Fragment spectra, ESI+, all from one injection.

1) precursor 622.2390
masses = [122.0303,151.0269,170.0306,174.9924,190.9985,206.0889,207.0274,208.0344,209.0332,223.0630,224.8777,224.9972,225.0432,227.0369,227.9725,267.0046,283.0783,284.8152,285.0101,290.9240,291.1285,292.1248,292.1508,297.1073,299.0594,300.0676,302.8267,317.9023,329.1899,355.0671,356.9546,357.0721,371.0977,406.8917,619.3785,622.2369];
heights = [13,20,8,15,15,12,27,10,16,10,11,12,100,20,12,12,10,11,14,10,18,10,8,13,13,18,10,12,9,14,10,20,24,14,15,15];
Likely siloxane background ion. This scan alone may not settle the call. tR 12.9 min.

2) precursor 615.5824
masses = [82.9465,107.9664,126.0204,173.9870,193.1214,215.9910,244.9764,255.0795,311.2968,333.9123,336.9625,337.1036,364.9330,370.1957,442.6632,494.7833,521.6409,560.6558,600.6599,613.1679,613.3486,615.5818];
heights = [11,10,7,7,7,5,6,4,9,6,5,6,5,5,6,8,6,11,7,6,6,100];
Best ion formula, uncertain: C38H76N2NaO2+. This ion alone may not settle the call. tR 13.0 min.

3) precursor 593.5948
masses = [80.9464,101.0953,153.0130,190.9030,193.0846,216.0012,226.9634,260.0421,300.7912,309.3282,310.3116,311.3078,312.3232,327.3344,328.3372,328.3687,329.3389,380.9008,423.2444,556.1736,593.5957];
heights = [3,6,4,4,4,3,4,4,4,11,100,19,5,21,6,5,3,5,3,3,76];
Likely formula C38H76N2O2 ([M+H]+, ion C38H77N2O2+). This scan alone may not settle the call. tR 13.0 min.
Ranked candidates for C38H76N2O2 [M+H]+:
- CCCCCCCCCCCCCCCCCC(=O)NCCNC(=O)CCCCCCCCCCCCCCCCC (0.40)
- CC(C)CCCCCCCCCCCCCCC(=O)NCCNC(=O)CCCCCCCCCCCCCCC(C)C (0.05)
- something else (0.55)

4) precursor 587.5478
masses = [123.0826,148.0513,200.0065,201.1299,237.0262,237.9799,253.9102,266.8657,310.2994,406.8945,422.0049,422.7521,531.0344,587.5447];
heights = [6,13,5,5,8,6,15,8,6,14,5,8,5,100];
Best ion formula, uncertain: C36H72N2NaO2+. This ion alone may not settle the call. tR 13.1 min.

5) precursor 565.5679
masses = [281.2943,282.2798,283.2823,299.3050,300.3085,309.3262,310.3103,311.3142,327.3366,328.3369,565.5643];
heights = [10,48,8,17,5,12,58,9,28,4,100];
Assigned ions: 327.3366 C20H43N2O+, 310.3103 C20H40NO+, 309.3262 C20H41N2+, 299.3050 C18H39N2O+, 282.2798 C18H36NO+, 281.2943 C18H37N2+. [M+H]+ of C36H72N2O2; probably N-[2-(hexadecanoylamino)ethyl]octadecanamide, CCCCCCCCCCCCCCCCCC(=O)NCCNC(=O)CCCCCCCCCCCCCCC or a near isomer. Likely class: Fatty Acyls. tR 13.1 min.
Ranked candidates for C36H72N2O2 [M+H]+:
- N-[2-(hexadecanoylamino)ethyl]octadecanamide, CCCCCCCCCCCCCCCCCC(=O)NCCNC(=O)CCCCCCCCCCCCCCC (0.72)
- something else (0.28)

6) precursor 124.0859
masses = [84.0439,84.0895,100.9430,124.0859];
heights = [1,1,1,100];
The ion is C6H10N3+. This scan alone may not settle the call. tR 13.2 min.

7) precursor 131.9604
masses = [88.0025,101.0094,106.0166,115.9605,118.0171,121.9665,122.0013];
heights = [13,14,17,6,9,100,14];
Likely inorganic or metal-containing ion. This scan alone may not settle the call. tR 13.3 min.

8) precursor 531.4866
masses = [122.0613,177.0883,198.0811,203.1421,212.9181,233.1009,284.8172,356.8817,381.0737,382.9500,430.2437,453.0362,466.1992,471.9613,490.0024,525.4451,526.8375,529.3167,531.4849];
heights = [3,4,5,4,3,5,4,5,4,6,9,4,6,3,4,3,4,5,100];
The ion is C32H64N2NaO2+. This ion alone may not settle the call. tR 13.3 min.

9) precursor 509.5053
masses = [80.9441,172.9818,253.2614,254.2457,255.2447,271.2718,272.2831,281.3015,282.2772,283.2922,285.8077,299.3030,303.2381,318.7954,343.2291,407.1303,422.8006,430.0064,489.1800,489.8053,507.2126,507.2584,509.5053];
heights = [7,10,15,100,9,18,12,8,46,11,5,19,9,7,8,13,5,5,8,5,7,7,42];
Tentatively N-[2-(tetradecanoylamino)ethyl]hexadecanamide, CCCCCCCCCCCCCCCC(=O)NCCNC(=O)CCCCCCCCCCCCC or a related isomer (C32H64N2O2, [M+H]+). This scan alone may not settle the call. tR 13.3 min.
Ranked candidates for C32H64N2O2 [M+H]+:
- N-[2-(tetradecanoylamino)ethyl]hexadecanamide, CCCCCCCCCCCCCCCC(=O)NCCNC(=O)CCCCCCCCCCCCC (0.61)
- something else (0.39)

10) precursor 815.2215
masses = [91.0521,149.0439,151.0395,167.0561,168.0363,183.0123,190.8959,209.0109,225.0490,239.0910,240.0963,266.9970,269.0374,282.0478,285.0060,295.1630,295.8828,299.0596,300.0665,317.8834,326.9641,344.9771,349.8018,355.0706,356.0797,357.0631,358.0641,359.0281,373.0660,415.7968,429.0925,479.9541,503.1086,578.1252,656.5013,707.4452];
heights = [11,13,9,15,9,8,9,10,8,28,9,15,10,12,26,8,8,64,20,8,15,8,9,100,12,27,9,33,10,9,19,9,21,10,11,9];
Likely siloxane background ion. This scan alone may not settle the call. tR 13.4 min.

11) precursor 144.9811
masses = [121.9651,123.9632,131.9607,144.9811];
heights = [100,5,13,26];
Likely inorganic or metal-containing ion. tR 13.4 min.

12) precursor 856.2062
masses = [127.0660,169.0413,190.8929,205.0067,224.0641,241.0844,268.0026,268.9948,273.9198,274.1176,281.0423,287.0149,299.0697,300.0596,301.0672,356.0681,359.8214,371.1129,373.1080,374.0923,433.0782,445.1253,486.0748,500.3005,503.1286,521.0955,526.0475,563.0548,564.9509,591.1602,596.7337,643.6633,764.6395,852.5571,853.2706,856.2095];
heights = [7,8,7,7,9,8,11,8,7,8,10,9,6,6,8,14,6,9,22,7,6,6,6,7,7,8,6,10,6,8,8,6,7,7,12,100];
Best ion formula, uncertain: C42H40NaO18+. The selected precursor is its M+1 isotope peak. tR 13.4 min.

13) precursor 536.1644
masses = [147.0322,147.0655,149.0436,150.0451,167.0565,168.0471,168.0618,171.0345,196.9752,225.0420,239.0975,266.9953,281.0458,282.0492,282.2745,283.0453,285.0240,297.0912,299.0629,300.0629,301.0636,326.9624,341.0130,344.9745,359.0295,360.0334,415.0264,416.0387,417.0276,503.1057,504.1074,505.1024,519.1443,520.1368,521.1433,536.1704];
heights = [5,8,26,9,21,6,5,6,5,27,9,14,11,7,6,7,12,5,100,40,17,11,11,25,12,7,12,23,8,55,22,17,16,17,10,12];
Likely siloxane background ion. tR 13.5 min.

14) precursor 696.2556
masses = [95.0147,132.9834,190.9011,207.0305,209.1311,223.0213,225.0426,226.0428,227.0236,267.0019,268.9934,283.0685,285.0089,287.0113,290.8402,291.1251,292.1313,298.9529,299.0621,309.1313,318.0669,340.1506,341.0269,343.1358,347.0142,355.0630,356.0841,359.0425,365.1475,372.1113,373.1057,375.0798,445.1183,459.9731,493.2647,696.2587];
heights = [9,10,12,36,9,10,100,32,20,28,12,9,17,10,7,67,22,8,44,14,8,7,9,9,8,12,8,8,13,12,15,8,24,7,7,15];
Likely siloxane background ion. This scan alone may not settle the call. tR 13.6 min.

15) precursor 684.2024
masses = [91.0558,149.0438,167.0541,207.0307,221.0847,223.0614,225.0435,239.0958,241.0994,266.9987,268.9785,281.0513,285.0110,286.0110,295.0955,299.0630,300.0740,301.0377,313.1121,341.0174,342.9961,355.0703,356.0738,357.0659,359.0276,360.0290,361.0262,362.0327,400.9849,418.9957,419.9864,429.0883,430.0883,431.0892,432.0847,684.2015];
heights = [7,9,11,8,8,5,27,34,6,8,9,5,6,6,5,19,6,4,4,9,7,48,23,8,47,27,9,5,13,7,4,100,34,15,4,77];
Likely siloxane background ion. This scan alone may not settle the call. tR 13.6 min.

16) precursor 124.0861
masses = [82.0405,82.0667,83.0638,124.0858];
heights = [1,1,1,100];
Best ion formula, uncertain: C6H10N3+. tR 13.8 min.

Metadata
Sample origin: Citrus sinensis
Acquired on: maXis 4G
Preparation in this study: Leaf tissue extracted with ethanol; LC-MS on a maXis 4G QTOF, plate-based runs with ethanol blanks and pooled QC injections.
Sample: extract: ethanol; strain: Valencia orange; material: leaf
Title: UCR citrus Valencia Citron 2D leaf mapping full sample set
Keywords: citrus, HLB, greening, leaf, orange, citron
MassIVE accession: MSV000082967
